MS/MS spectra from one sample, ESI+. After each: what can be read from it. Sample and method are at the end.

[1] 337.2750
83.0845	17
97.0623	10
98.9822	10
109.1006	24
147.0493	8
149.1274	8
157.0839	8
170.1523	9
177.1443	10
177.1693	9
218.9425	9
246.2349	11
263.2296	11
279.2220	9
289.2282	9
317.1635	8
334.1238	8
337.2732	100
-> Best ion formula, uncertain: C21H37O3+. RT 400 s.

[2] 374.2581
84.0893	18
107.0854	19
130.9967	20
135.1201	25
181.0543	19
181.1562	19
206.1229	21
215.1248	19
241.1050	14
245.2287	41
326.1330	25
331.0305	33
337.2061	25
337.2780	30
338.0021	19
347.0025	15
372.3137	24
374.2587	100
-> By mass alone: 107.0854 C8H11+. RT 401 s.

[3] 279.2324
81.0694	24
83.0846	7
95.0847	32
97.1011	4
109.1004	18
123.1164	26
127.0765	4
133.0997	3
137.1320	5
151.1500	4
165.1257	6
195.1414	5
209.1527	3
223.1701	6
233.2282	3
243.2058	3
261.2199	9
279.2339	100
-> Neutral losses: H2O to 261.2199. Tentative formulas, best first: C18H31O2+ (60% of fragment height). Assuming C18H31O2+: main product ions: 261.2199 C18H29O+, 209.1527 C13H21O2+, 137.1320 C10H17+, 123.1164 C9H15+, 109.1004 C8H13+, 97.1011 C7H13+, 95.0847 C7H11+, 83.0846 C6H11+, 81.0694 C6H9+. RT 407 s.

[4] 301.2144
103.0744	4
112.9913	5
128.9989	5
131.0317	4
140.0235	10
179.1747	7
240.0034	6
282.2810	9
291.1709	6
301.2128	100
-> Composition C18H30NaO2+; not identified further. This ion alone may not settle the call. RT 408 s.

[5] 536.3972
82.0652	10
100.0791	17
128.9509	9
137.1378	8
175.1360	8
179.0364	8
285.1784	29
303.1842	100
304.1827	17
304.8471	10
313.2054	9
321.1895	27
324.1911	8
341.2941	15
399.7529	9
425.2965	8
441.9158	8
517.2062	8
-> By mass alone: 82.0652 C5H8N+. RT 412 s.

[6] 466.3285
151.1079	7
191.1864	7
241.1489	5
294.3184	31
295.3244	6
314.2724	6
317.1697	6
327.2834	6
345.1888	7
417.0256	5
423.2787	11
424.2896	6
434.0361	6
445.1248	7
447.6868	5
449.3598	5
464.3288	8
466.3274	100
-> Composition C23H49NO6P+; not identified further. A better scan would help confirm this. RT 412 s.

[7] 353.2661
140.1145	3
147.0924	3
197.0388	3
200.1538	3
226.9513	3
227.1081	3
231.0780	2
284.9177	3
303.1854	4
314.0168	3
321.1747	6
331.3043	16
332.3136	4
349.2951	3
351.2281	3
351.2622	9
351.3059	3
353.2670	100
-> Composition C19H38NaO4+; not identified further. This ion alone may not settle the call. RT 416 s.

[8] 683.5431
104.1089	7
188.9221	6
247.0075	5
262.9386	7
350.2539	6
353.2260	11
353.2655	100	C19H38NaO4+
354.2700	12
440.2383	7
487.2889	5
510.7636	5
516.3051	6
546.4794	5
547.3663	6
568.9444	5
623.4579	7
625.3115	6
680.4911	5
-> Composition C38H76NaO8+; not identified further. A better scan would help confirm this. Confidence 0.96. RT 418 s.

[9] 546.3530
86.0957	10	C5H12N+
104.1078	30
105.1062	3
140.0657	4
146.9805	11	C2H5NaO4P+
175.1150	3
176.9942	4
184.0707	4
311.1899	5
329.1969	5
341.3063	7	C24H39N+•
342.3061	4
363.2844	3	C21H40NaO3+ (C5H14NO4P lost)
416.2853	3
487.2791	60	C23H45NaO7P+ (C3H9N lost)
488.2801	20
543.8604	3
546.3535	100	C26H54NNaO7P+ (precursor)
-> A weak lead: LPC 18:0, C26H54NO7P, [M+Na]+. Confidence 0.52. RT 419 s.

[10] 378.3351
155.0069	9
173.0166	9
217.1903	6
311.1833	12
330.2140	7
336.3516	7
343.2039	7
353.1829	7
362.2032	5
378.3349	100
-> Best ion formula, uncertain: C22H45NNaO2+. This ion alone may not settle the call. RT 420 s.

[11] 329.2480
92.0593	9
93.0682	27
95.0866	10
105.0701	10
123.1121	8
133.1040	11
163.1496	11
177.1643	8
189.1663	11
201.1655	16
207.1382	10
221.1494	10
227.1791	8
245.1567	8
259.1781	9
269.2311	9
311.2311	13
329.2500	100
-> By mass alone: 105.0701 C8H9+. RT 420 s.

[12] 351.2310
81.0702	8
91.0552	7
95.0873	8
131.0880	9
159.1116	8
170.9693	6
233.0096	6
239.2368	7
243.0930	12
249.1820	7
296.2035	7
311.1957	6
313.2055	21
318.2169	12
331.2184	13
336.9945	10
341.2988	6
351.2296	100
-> Composition C22H32NaO2+; not identified further. This ion alone may not settle the call. RT 421 s.

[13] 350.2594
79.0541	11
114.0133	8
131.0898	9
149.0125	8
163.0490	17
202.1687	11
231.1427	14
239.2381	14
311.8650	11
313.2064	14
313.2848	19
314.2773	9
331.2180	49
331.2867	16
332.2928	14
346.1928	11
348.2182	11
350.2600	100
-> By mass alone: 79.0541 C6H7+. RT 422 s.

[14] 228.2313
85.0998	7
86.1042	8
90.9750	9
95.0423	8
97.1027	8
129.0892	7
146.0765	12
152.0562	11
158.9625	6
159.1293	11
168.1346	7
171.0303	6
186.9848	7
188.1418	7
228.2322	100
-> Best ion formula, uncertain: C14H30NO+. A better scan would help confirm this. RT 424 s.

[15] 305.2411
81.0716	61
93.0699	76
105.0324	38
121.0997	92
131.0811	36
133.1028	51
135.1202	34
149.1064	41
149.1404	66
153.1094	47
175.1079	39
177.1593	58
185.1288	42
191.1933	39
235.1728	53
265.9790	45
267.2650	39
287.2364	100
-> By mass alone: 131.0811 C5H11N2O2+, 93.0699 C7H9+. RT 424 s.

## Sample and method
Source: Homo sapiens
Instrument: impact
Preparation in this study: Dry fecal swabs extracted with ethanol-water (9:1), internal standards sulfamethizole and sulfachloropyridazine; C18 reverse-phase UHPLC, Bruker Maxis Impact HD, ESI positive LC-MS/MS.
Time: day 2
Extract: ethanol-water (9:1)
Method: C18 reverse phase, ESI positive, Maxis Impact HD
Clinical group: healthy
Material: feces
Study: Malawi Legume Study
MassIVE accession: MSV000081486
